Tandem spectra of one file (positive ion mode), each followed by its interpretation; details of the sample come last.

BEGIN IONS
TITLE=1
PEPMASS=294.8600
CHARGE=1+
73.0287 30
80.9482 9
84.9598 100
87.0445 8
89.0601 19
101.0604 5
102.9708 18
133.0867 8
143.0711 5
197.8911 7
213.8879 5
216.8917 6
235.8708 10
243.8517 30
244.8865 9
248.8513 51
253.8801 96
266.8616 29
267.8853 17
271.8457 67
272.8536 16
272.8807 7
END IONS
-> Reads as inorganic or metal-containing ion. RT 1.1 min.

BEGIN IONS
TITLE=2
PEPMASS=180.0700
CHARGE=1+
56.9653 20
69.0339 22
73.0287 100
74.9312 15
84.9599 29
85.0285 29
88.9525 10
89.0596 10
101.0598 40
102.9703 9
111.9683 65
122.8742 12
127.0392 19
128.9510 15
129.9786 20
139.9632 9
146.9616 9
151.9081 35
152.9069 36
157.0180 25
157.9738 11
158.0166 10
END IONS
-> By mass alone: 101.0598 C5H9O2+, 89.0596 C4H9O2+, 73.0287 C3H5O2+. RT 0.4 min.

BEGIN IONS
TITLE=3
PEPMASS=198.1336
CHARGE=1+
56.9653 4
59.0497 3
74.9311 6
80.9481 5
82.9451 2
84.9598 3
85.0285 5 C4H5O2+
86.0600 4
87.0442 93 C4H7O2+
89.0597 9 C4H9O2+
91.0641 2
100.0757 69
115.9577 3
125.0024 4
126.9556 2
131.0703 100 C6H11O3+ (loss of CH9NO2)
132.0742 2
133.9682 6
148.0968 2
149.0809 7 C6H13O4+ (loss of CH7NO)
151.9786 3
175.0280 4
END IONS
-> Tentative composition C7H20NO5+. RT 0.5 min.

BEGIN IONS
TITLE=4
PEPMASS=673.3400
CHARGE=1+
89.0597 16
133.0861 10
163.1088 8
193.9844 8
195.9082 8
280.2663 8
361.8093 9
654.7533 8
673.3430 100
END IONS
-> Composition C28H58KO15+; not identified further. Another ion of the same compound would help confirm this. RT 2.2 min.

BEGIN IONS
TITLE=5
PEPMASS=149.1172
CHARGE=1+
57.0340 3
59.0496 79 C3H7O+ (loss of C4H10O2)
73.0650 100 C4H9O+ (loss of C3H8O2)
74.0684 2
87.0441 6 C4H7O2+ (loss of C3H10O)
89.9398 3
90.9032 9
99.0032 3
107.9503 4
122.0193 7
125.9610 6
126.9721 2
130.9664 6
131.9298 5
132.0035 2
END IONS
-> Ion C7H17O3+, likely [M+H]+ of C7H16O3; structure open. Class: Organooxygen compounds. RT 1.5 min.

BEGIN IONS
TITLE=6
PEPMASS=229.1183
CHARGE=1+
56.9652 6
60.0448 25 C2H6NO+
74.9757 4
80.9480 4
84.9598 30
87.0441 30 C4H7O2+
102.9702 15
111.0441 10 C6H7O2+
120.9808 10
124.0758 6 C7H10NO+
142.0863 43 C7H12NO2+ (loss of C3H5NO2)
143.0381 3
152.0707 18 C8H10NO2+ (loss of C2H7NO2)
161.0486 9
170.0813 100 C8H12NO3+ (loss of C2H5NO)
171.0847 4
175.0966 21 C8H15O4+ (loss of C2H2N2)
176.0998 4
179.0591 8
189.0434 40
207.0542 36
229.1201 5 C10H17N2O4+ (precursor)
END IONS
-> Tentative composition C10H17N2O4+. RT 0.5 min.

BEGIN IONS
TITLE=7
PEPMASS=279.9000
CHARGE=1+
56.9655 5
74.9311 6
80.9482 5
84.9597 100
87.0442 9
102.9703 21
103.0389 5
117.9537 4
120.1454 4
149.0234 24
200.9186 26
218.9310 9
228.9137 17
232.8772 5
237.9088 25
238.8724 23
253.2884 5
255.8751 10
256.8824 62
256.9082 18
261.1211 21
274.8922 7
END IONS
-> Reads as inorganic or metal-containing ion. RT 0.8 min.

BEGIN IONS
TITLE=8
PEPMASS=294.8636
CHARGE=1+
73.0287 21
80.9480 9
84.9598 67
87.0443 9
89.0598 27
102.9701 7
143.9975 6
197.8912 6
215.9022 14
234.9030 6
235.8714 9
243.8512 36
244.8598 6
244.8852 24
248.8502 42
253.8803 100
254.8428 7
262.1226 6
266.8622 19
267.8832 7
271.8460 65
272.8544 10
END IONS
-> Reads as inorganic or metal-containing ion. RT 1.3 min.

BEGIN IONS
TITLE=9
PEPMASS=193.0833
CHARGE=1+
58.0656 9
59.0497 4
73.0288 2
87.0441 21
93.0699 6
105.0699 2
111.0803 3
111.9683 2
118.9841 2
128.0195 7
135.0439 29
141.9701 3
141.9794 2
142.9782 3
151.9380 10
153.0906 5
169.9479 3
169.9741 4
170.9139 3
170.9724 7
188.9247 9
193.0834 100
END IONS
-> Composition C9H14NaO3+; not identified further. Another ion of the same compound would help confirm this. RT 1.9 min.

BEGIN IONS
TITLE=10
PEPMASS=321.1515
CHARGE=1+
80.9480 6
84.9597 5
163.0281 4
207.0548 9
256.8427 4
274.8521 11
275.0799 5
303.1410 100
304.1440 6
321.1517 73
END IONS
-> Losses from the precursor: H2O to 303.1410. RT 0.6 min.

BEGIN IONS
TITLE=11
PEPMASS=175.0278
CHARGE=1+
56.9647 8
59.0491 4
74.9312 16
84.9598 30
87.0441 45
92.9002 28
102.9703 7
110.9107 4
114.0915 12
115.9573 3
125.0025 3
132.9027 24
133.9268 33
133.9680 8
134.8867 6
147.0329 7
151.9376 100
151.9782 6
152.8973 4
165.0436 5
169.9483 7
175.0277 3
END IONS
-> Reads as inorganic or metal-containing ion. RT 0.4 min.

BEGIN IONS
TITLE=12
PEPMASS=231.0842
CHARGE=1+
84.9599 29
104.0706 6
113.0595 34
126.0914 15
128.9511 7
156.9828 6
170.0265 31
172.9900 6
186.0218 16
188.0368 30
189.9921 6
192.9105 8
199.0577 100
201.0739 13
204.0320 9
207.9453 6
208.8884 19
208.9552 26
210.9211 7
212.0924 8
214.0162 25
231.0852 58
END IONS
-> Losses from the precursor: CH2O to 201.0739, CH4O to 199.0577. By mass alone: 126.0914 C7H12NO+. RT 1.0 min.

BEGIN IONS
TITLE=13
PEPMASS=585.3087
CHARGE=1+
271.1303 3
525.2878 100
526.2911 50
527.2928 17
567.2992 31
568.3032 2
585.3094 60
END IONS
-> Losses from the precursor: H2O to 567.2992, C2H4O2 to 525.2878. RT 2.0 min.

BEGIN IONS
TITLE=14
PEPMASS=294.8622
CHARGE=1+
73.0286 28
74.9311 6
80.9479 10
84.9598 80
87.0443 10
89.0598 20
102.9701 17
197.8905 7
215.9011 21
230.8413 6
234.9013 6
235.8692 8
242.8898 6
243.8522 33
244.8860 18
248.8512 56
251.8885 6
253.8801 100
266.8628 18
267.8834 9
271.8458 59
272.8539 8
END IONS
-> Reads as inorganic or metal-containing ion. RT 0.7 min.

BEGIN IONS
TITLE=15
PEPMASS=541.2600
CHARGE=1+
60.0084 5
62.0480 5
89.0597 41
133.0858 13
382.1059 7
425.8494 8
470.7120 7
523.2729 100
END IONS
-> Tentative composition C22H46KO12+. Another ion of the same compound would help confirm this. RT 2.1 min.

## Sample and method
Source given for the study: environmental samples
Instrument: Q Exactive
Preparation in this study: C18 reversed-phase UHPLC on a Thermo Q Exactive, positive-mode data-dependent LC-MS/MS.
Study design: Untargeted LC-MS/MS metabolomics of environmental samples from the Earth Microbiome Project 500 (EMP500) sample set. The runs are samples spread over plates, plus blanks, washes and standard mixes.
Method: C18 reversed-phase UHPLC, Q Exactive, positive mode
Study: EMP 500 Metabolomics
Tags: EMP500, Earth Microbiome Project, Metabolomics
